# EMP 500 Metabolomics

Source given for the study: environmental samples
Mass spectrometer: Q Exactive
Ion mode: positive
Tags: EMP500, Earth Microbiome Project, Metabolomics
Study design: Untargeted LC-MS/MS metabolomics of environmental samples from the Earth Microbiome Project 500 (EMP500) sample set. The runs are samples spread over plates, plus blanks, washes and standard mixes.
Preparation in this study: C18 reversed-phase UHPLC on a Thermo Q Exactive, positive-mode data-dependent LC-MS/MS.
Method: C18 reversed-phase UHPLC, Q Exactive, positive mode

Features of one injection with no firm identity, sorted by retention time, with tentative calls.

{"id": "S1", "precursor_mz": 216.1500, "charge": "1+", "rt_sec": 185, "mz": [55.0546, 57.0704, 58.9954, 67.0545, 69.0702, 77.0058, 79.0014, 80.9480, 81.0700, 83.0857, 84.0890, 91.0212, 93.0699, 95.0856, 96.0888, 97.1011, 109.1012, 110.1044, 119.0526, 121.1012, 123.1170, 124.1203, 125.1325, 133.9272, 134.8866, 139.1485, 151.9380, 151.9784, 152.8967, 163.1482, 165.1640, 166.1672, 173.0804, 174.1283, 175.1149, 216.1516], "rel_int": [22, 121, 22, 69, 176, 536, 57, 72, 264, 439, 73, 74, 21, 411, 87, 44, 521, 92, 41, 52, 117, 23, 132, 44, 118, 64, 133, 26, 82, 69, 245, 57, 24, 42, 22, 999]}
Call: C12H23OS+; most likely C12H22OS as [M+H]+. No structure assigned. What was isolated is the M+1 isotope of that ion.

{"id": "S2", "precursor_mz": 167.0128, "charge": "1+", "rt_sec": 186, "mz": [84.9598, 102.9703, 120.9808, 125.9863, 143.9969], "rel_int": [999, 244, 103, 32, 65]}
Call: Likely calcium adduct ion: CaC5H7N2O2+.

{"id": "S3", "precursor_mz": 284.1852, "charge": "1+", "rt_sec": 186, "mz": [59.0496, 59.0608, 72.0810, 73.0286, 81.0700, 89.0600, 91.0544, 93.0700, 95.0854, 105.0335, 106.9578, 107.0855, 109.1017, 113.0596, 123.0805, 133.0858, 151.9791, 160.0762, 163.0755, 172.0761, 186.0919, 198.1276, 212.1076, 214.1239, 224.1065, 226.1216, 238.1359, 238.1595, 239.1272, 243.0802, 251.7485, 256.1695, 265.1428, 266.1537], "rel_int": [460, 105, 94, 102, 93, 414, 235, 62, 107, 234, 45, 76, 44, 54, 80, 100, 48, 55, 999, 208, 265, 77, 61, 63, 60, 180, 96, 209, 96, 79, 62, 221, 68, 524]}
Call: Ion formula probably C15H26NO4+. This scan alone may not settle the call.
